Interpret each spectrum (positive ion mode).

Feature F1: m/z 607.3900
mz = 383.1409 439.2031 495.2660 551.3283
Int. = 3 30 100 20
label = - [C26H32O4P+ loss of C12H24] [C30H40O4P+ loss of C8H16] [C34H48O4P+ loss of C4H8]
Which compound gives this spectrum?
Ion C38H56O4P+, likely [M+H]+ of C38H55O4P; structure open. Likely class: Organic phosphoric acids and derivatives. Estimated probability 0.88. It comes off at 21.2 min.
Candidates for C38H55O4P [M+H]+, with the chance of each: 0.16 CC(C)(C)c1ccc(OP(=O)(Oc2ccc(C(C)(C)C)cc2C(C)(C)C)Oc2ccc(C(C)(C)C)cc2C(C)(C)C)cc1 (in silico); 0.04 (2-tert-butylphenyl) bis(2,4-ditert-butylphenyl) phosphate, CC(C)(C)c1ccc(OP(=O)(Oc2ccccc2C(C)(C)C)Oc2ccc(C(C)(C)C)cc2C(C)(C)C)c(C(C)(C)C)c1; 0.80 none of these

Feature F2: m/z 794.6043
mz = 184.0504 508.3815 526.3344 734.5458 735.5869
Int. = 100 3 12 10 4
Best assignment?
Ion formula C46H85NO7P+; adduct and structure open. This scan alone may not settle the call. It comes off at 21.6 min.

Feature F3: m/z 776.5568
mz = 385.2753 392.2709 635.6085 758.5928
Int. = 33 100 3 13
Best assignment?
Best ion formula, uncertain: C45H79NO7P+. This scan alone may not settle the call. Estimated probability 0.80. It comes off at 21.7 min.

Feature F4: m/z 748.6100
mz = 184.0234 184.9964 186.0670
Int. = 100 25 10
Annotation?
Best ion formula, uncertain: C42H85NO7P+. The selected precursor is its M+2 isotope peak. It comes off at 21.7 min.

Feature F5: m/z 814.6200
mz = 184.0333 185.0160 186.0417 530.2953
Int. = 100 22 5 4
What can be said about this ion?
Best ion formula, uncertain: C46H87NO8P+. The selected precursor is its M+2 isotope peak. It comes off at 21.7 min.

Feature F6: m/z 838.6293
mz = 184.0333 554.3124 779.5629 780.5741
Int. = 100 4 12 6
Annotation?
Best ion formula, uncertain: C48H89NO8P+. This scan alone may not settle the call. It comes off at 21.7 min.

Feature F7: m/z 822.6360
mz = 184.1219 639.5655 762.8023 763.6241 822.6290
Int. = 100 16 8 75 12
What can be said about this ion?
Best ion formula, uncertain: C48H89NO7P+. This scan alone may not settle the call. It comes off at 21.8 min.

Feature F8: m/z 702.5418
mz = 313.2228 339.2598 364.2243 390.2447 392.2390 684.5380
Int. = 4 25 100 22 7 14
label = - - [C17H35NO5P+] - - -
Which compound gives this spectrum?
Ion C39H77NO7P+, likely [M+H]+ of C39H76NO7P; structure open. This scan alone may not settle the call. Estimated probability 0.74. It comes off at 21.9 min.

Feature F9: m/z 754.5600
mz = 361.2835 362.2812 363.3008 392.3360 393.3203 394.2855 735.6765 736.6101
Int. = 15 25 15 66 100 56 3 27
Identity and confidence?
Candidate ion formulas, none certain: C39H81NO10P+, score 0.11. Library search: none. It comes off at 21.9 min.

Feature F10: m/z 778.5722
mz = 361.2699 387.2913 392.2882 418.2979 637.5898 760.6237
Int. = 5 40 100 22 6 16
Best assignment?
Ion formula C45H81NO7P+; adduct and structure open. It comes off at 22.0 min.

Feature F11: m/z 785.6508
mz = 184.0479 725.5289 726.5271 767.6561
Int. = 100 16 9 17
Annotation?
Best ion formula, uncertain: C45H90N2O6P+. It comes off at 22.0 min.

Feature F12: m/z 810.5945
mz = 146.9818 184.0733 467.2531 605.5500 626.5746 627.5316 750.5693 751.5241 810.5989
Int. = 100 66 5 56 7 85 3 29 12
label = [C2H5NaO4P+] - [C23H41NaO6P+] - - - - [C41H77NaO8P+ loss of C3H9N] [precursor]
Which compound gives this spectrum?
Best ion formula, uncertain: C44H86NNaO8P+. This scan alone may not settle the call. Estimated probability 0.83. It comes off at 22.1 min.

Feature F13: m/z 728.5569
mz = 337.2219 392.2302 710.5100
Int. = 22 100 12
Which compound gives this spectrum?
Best ion formula, uncertain: C41H79NO7P+. It comes off at 22.1 min.

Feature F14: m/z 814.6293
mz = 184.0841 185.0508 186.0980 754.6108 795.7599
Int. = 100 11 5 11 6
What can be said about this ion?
Ion formula C46H89NO8P+; adduct and structure open. This scan alone may not settle the call. It comes off at 22.2 min.

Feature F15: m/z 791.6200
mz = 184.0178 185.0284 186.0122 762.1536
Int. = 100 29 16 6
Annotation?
Best ion formula, uncertain: C47H84NO8+. The selected precursor is its M+1 isotope peak. It comes off at 22.3 min.

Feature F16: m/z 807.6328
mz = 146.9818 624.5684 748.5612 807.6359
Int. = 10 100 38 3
label = [C2H5NaO4P+] - [C42H80NNaO6P+ loss of C3H9N] [precursor]
Identity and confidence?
Tentatively the lipid SM 40:2;O2 (C45H89N2O6P, [M+Na]+). Estimated probability 0.51. It comes off at 22.3 min.

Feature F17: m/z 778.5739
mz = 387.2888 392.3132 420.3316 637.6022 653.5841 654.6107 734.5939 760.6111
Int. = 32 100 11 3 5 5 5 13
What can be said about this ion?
Best ion formula, uncertain: C45H81NO7P+. It comes off at 22.5 min.

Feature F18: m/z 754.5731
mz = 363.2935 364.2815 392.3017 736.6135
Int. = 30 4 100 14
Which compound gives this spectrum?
Best ion formula, uncertain: C43H81NO7P+. It comes off at 22.5 min.

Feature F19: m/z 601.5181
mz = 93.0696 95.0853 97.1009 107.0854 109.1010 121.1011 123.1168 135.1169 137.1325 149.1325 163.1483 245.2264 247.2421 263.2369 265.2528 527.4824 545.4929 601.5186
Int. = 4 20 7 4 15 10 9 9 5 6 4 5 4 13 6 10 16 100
label = [C7H9+] [C7H11+] [C7H13+] [C8H11+] [C8H13+] [C9H13+] [C9H15+] [C10H15+] [C10H17+] [C11H17+] [C12H19+] [C18H29+] [C18H31+] [C18H31O+] [C18H33O+] [C36H63O2+ loss of C3H6O2] [C36H65O3+ loss of C3H4O] [precursor]
Identity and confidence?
Best ion formula, uncertain: C39H69O4+. Estimated probability 0.85. It comes off at 22.5 min.

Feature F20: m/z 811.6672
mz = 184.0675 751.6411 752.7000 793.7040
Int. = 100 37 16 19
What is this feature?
Best ion formula, uncertain: C47H92N2O6P+. It comes off at 22.6 min.

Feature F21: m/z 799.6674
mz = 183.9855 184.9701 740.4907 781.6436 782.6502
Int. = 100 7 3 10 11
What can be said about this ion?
Ion formula C46H92N2O6P+; adduct and structure open. This scan alone may not settle the call. Some main peaks are unassigned, so the spectrum may be mixed. It comes off at 22.6 min.

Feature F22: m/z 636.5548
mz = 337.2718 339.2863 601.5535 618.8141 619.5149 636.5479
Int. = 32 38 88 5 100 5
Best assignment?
Best ion formula, uncertain: C39H74NO5+. This scan alone may not settle the call. It comes off at 22.7 min.

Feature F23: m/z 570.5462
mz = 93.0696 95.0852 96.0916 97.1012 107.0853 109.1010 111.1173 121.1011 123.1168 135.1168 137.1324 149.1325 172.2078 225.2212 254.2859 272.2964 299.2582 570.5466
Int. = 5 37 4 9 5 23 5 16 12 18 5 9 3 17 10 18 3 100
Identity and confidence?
Fragments with one fitting formula: 149.1325 C11H17+, 137.1324 C10H17+, 135.1168 C10H15+, 123.1168 C9H15+, 121.1011 C9H13+, 111.1173 C8H15+, 109.1010 C8H13+, 107.0853 C8H11+, 97.1012 C7H13+, 95.0852 C7H11+, 93.0696 C7H9+. No formula scored well. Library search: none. It comes off at 22.7 min.

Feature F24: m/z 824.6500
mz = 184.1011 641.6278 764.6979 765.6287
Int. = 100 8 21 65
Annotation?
Best ion formula, uncertain: C48H91NO7P+. This scan alone may not settle the call. Estimated probability 0.79. It comes off at 22.7 min.

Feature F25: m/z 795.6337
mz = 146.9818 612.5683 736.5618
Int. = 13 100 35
label = [C2H5NaO4P+] - [C41H80NNaO6P+ loss of C3H9N]
What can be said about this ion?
Ion C44H89N2NaO6P+, likely [M+Na]+ of C44H89N2O6P; structure open. Likely class: Sphingolipids. Estimated probability 0.76. It comes off at 22.8 min.

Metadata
Organism or sample type: Homo sapiens
Acquired on: LTQ Velos ETD
This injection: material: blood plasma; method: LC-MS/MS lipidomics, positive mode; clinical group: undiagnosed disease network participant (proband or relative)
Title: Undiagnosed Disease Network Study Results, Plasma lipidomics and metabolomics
